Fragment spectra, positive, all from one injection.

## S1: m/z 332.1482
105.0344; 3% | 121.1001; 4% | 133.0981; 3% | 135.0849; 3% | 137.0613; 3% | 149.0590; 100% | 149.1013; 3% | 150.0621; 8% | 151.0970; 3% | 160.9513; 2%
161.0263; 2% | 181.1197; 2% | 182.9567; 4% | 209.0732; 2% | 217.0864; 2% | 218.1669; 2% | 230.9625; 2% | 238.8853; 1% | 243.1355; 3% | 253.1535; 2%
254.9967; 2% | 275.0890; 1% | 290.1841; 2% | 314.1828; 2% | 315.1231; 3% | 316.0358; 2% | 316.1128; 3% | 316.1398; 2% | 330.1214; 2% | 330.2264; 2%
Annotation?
Best ion formula, uncertain: C18H22NO5+. A better scan would help confirm this. RT 6.4 min.
Possible structures for C18H18O5 [M+NH4]+ (probability): Diethylene glycol dibenzoate, O=C(OCCOCCOC(=O)c1ccccc1)c1ccccc1 (24%) | something else (76%)

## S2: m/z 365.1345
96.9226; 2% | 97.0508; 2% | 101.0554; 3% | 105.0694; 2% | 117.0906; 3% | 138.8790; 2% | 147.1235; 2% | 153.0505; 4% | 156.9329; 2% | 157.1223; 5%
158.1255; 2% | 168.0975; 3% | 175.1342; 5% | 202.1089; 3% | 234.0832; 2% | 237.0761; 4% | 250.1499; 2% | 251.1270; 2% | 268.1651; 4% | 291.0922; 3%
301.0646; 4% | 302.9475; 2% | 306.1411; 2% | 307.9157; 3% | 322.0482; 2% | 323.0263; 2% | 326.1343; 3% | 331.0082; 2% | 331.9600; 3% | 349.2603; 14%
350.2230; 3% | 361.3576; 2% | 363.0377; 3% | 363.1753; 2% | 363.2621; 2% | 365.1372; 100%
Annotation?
Composition C20H22NaO5+; not identified further. This ion alone may not settle the call. RT 4.9 min.

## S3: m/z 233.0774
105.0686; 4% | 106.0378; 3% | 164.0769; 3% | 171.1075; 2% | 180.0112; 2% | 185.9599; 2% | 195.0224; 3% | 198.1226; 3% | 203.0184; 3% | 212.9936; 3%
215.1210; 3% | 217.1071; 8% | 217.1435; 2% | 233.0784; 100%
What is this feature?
Best ion formula, uncertain: C11H14NaO4+. A better scan would help confirm this. RT 5.7 min.

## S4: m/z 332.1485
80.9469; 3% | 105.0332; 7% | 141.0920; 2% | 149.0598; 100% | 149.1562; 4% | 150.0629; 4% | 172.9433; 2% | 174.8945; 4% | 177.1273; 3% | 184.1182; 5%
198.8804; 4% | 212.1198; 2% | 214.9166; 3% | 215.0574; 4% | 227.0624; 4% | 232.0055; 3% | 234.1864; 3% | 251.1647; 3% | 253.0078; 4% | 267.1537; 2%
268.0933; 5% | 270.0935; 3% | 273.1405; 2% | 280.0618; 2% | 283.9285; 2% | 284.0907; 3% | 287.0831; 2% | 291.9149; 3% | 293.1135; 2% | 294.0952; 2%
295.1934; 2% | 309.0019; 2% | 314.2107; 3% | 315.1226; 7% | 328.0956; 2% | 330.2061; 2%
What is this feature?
Composition C18H22NO5+; not identified further. A better scan would help confirm this. RT 5.3 min.

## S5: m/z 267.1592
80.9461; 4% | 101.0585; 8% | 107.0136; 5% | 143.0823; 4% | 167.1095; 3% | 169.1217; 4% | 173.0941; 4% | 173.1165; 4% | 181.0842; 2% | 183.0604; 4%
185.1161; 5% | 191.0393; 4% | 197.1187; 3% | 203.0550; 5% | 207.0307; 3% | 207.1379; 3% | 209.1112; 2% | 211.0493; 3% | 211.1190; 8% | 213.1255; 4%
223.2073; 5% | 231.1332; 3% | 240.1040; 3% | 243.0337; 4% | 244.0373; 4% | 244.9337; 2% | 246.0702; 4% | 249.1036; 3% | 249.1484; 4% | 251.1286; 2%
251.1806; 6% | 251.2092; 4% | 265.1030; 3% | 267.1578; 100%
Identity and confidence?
Losses from the precursor: H2O to 249.1484, C2H4O2 to 207.1379. Ion C15H23O4+, likely [M+H]+ of C15H22O4; structure open. RT 4.9 min.

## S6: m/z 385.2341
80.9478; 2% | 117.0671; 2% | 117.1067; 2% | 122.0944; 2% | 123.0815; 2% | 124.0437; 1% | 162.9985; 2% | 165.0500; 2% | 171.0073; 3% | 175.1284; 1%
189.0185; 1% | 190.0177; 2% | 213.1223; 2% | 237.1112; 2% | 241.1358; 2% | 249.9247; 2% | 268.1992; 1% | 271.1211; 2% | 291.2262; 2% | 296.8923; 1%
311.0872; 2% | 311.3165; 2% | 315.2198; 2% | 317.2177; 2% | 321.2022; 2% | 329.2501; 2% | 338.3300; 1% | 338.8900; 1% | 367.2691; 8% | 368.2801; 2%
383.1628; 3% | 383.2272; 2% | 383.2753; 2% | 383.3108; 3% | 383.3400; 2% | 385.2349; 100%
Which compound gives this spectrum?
Fragments: 321.2022 C17H30NaO4+, 123.0815 C8H11O+. Best ion formula, uncertain: C22H34NaO4+. RT 8.1 min.

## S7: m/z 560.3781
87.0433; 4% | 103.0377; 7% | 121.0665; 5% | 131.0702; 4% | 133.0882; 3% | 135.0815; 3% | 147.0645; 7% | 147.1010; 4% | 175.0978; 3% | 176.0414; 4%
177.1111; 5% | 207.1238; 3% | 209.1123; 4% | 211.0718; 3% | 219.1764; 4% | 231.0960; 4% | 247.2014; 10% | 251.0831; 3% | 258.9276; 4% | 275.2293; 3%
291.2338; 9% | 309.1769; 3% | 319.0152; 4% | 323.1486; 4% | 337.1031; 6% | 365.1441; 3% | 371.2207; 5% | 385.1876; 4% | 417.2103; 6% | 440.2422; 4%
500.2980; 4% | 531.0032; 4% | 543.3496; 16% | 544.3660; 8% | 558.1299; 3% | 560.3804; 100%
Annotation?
Losses from the precursor: NH3 to 543.3496. Fragments with one fitting formula: 135.0815 C9H11O+, 103.0377 C4H7O3+, 87.0433 C4H7O2+. RT 6.6 min.

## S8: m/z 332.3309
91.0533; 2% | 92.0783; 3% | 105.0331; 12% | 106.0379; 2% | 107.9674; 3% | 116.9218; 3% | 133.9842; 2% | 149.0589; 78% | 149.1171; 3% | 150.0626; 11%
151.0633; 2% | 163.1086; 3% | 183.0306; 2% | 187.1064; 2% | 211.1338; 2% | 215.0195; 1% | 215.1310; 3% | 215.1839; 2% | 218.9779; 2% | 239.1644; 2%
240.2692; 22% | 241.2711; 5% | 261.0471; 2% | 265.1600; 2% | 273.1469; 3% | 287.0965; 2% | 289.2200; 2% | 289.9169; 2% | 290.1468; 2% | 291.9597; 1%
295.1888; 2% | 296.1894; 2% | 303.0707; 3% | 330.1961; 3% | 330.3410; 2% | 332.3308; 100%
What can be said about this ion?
Best ion formula, uncertain: C23H42N+. RT 6.4 min.

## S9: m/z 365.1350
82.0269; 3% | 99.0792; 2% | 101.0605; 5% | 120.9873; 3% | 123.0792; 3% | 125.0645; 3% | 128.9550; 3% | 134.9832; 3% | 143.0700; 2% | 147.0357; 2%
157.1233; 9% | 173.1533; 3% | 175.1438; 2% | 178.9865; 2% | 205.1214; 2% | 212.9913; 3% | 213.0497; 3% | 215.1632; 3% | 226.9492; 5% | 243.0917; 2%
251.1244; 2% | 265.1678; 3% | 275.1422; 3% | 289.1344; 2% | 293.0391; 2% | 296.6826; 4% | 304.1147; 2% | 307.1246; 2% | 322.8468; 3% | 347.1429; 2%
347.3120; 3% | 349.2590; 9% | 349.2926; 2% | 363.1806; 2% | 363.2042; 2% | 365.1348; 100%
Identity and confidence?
Fragments with one fitting formula: 157.1233 C9H17O2+, 101.0605 C5H9O2+. RT 5.8 min.

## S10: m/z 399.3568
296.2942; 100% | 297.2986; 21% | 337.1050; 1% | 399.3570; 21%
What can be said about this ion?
[M+H]+ of C23H46N2O3; a weak lead is pendecamaine, CCCCCCCCCCCCCCCC(=O)NCCC[N+](C)(C)CC(=O)[O-] or something close to it. RT 6.1 min.
Possible structures for C23H46N2O3 [M+H]+ (probability): pendecamaine, CCCCCCCCCCCCCCCC(=O)NCCC[N+](C)(C)CC(=O)[O-] (60%) | something else (40%)

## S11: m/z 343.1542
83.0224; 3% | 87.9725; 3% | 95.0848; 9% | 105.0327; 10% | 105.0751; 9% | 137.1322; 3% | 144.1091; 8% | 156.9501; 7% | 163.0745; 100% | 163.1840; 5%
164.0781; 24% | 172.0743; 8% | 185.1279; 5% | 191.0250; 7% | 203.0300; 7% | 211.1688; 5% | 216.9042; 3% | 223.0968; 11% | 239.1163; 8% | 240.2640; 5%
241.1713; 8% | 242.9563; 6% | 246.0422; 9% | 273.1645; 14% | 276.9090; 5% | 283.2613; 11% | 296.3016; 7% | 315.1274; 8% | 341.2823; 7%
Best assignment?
Tentatively Di(propylene glycol) dibenzoate, CC(COCC(C)OC(=O)c1ccccc1)OC(=O)c1ccccc1 (C20H22O5, [M+H]+). RT 6.3 min.
Possible structures for C20H22O5 [M+H]+ (probability): Di(propylene glycol) dibenzoate, CC(COCC(C)OC(=O)c1ccccc1)OC(=O)c1ccccc1 (62%) | 2-(2-benzoyloxypropoxy)propyl benzoate, CC(COC(=O)c1ccccc1)OCC(C)OC(=O)c1ccccc1 (3%) | something else (35%)

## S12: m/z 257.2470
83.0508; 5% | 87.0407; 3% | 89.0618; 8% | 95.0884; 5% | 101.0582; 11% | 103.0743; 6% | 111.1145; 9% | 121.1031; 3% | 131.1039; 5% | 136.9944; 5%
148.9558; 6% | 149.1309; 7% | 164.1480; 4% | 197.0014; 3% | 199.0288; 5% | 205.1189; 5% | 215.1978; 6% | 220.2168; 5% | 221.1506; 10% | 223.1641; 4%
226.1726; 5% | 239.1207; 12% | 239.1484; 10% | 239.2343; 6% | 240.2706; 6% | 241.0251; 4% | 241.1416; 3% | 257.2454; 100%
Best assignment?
Best ion formula, uncertain: C16H33O2+. RT 7.9 min.

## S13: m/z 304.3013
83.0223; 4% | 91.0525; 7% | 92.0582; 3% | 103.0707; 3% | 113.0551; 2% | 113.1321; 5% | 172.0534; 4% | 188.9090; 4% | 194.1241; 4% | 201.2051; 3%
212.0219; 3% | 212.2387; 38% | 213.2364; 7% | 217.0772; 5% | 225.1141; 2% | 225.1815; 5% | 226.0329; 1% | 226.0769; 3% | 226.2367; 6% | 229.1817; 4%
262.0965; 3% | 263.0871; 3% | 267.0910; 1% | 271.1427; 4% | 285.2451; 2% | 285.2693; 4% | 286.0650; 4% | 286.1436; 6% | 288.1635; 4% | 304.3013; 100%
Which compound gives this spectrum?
Peaks explained: 212.2387 C14H30N+, 113.1321 C8H17+. Best ion formula, uncertain: C21H38N+. RT 5.9 min.

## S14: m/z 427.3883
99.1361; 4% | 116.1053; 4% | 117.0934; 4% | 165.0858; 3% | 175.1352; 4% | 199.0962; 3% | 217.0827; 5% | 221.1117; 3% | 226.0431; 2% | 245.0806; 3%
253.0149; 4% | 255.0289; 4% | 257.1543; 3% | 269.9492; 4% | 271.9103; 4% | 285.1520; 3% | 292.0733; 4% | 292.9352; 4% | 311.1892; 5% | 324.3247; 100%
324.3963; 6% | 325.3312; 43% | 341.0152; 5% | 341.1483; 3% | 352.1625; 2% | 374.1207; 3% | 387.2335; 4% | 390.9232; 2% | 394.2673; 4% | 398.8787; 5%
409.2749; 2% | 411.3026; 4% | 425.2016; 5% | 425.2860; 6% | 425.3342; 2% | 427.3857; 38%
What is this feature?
[M+H]+ of C25H50N2O3; a weak lead is carboxymethyl-dimethyl-[3-(octadecanoylamino)propyl]azanium, CCCCCCCCCCCCCCCCCC(=O)NCCC[N+](C)(C)CC(=O)[O-] or something close to it. A better scan would help confirm this. RT 6.7 min.
Possible structures for C25H50N2O3 [M+H]+ (probability): carboxymethyl-dimethyl-[3-(octadecanoylamino)propyl]azanium, CCCCCCCCCCCCCCCCCC(=O)NCCC[N+](C)(C)CC(=O)[O-] (55%) | CC(C)CCCCCCCCCCCCCCC(=O)NCCC[N+](C)(C)CC(=O)[O-] (4%) | something else (41%)

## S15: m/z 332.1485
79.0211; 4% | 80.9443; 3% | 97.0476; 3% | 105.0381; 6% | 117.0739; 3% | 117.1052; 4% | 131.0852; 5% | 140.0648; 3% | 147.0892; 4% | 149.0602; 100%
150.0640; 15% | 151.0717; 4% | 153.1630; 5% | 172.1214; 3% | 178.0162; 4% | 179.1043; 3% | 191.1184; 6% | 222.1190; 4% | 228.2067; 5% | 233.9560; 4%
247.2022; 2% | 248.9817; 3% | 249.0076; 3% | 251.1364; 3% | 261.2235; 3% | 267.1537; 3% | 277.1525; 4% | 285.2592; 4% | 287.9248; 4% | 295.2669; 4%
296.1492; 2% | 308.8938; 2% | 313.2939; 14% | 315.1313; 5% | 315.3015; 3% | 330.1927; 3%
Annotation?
Peaks explained: 149.0602 C9H9O2+, 131.0852 C10H11+. Best ion formula, uncertain: C18H22NO5+. RT 7.2 min.

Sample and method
Acquired on: maXis
Preparation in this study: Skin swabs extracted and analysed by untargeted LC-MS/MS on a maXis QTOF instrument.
Sample metadata: run type: pooled QC
Data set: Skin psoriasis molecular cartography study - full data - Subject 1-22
Keywords: Skin, Psoriasis
